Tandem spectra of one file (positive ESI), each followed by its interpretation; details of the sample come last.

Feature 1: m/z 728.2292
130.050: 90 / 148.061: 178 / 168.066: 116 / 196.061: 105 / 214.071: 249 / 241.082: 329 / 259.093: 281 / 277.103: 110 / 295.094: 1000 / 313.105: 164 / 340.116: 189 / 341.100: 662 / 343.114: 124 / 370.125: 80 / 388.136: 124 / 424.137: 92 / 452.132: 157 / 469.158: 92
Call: Likely formula C30H33N9O13 ([M+H]+, ion C30H34N9O13+). Class: Carboxylic acids and derivatives. Confidence 0.81. Retention time: 1.7 min.
Structure candidates for C30H33N9O13 [M+H]+, most likely first: Nc1nc2ncc(CN(C=O)c3ccc(C(=O)NC(CCC(=O)NC(CCC(=O)NC(CCC(=O)O)C(=O)O)C(=O)O)C(=O)O)cc3)nc2c(=O)[nH]1 (0.15) | none of these (0.85)

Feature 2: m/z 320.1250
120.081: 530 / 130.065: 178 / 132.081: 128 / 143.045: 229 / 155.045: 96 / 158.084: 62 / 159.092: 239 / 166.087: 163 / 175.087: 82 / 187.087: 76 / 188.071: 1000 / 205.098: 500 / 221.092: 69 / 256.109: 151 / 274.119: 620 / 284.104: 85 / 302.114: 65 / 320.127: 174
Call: [M+H]+ of C15H17N3O5; a weak lead is aspartyltryptophan, NC(CC(=O)O)C(=O)NC(Cc1c[nH]c2ccccc12)C(=O)O or something close to it. Class: Carboxylic acids and derivatives. Confidence 0.54. Retention time: 1.9 min.
Structure candidates for C15H17N3O5 [M+H]+, most likely first: aspartyltryptophan, NC(CC(=O)O)C(=O)NC(Cc1c[nH]c2ccccc12)C(=O)O (0.54) | NC(CC(=O)NC(Cc1c[nH]c2ccccc12)C(=O)O)C(=O)O (0.04) | none of these (0.42)

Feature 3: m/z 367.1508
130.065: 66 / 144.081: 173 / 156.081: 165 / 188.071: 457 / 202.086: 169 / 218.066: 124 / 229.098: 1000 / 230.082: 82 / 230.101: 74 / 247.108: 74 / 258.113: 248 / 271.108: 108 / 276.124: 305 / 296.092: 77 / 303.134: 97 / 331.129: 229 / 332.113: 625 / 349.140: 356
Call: Fragment formulas: 349.140 C17H21N2O6+, 332.113 C17H18NO6+, 276.124 C15H18NO4+, 258.113 C15H16NO3+, 229.098 C13H13N2O2+, 188.071 C11H10NO2+. Likely 1-beta-D-Glucopyranosyl-L-tryptophan, NC(Cc1cn(C2OC(CO)C(O)C(O)C2O)c2ccccc12)C(=O)O or a close isomer (C17H22N2O7, [M+H]+). Confidence 0.84. Retention time: 0.9 min.
Structure candidates for C17H22N2O7 [M+H]+, most likely first: Tryptophan 2-C-mannoside, NC(Cc1c(C2OC(CO)C(O)C(O)C2O)[nH]c2ccccc12)C(=O)O (0.30) | 1-beta-D-Glucopyranosyl-L-tryptophan, NC(Cc1cn(C2OC(CO)C(O)C(O)C2O)c2ccccc12)C(=O)O (0.22) | O=C(O)C1Cc2c([nH]c3ccccc23)C(C(O)C(O)C(O)C(O)CO)N1 (0.03) | none of these (0.45)

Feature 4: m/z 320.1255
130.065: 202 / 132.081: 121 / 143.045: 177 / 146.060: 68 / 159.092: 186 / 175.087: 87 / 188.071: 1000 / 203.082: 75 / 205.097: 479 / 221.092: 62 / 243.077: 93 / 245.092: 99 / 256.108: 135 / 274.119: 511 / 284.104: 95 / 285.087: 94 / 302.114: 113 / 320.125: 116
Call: Peaks explained: 274.119 C14H16N3O3+, 205.097 C11H13N2O2+, 188.071 C11H10NO2+, 130.065 C9H8N+. [M+H]+ of C15H17N3O5; a weak lead is aspartyltryptophan, NC(CC(=O)O)C(=O)NC(Cc1c[nH]c2ccccc12)C(=O)O or something close to it. Class: Carboxylic acids and derivatives. Confidence 0.55. Retention time: 1.8 min.
Structure candidates for C15H17N3O5 [M+H]+, most likely first: aspartyltryptophan, NC(CC(=O)O)C(=O)NC(Cc1c[nH]c2ccccc12)C(=O)O (0.55) | NC(CC(=O)NC(Cc1c[nH]c2ccccc12)C(=O)O)C(=O)O (0.04) | none of these (0.41)

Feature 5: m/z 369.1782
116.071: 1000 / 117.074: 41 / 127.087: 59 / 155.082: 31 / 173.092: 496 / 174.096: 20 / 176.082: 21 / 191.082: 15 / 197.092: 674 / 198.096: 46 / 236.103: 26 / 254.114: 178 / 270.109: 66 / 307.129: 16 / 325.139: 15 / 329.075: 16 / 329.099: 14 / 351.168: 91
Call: Best ion formula, uncertain: C16H25N4O6+. Confidence 0.85. Retention time: 1.5 min.

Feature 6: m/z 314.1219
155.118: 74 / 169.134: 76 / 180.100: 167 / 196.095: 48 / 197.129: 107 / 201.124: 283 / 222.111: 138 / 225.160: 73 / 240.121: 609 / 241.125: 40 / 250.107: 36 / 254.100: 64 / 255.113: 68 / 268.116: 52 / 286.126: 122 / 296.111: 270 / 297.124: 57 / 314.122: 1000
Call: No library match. No formula scored well. Mass differences fit H2O to 296.111, CO to 286.126, C2H4O2 to 254.100, C2H2O3 to 240.121. By mass alone: 155.118 C8H15N2O+. Retention time: 2.0 min.

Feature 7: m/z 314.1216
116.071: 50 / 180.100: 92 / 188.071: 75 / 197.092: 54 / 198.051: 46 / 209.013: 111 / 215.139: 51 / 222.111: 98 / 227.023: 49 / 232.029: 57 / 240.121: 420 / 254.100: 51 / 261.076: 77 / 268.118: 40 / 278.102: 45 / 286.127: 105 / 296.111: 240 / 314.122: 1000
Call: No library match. Formula candidates: C14H20NO7+, score 0.69; C12H21NNaO7+, score 0.24. The first would be C14H19NO7 as [M+H]+. Assuming C14H20NO7+: fragment formulas: 296.111 C14H18NO6+, 261.076 C14H13O5+. Mass differences fit H2O to 296.111, CO to 286.127, C2H4O2 to 254.100, C2H2O3 to 240.121. Retention time: 2.1 min.

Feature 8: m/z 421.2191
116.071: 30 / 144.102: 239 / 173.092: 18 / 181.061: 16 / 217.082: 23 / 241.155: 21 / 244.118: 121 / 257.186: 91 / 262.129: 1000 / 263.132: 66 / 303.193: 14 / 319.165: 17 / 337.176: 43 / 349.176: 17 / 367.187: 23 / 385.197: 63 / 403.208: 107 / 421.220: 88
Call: Best ion formula, uncertain: C18H33N2O9+. This ion alone may not settle the call. Confidence 0.63. Retention time: 2.2 min.

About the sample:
Sample origin: Streptomyces sp.
Acquired on: Q Exactive
Time: 14 days
Extract: methanol
Material: culture extract
Medium: ISP-2 agar
Method: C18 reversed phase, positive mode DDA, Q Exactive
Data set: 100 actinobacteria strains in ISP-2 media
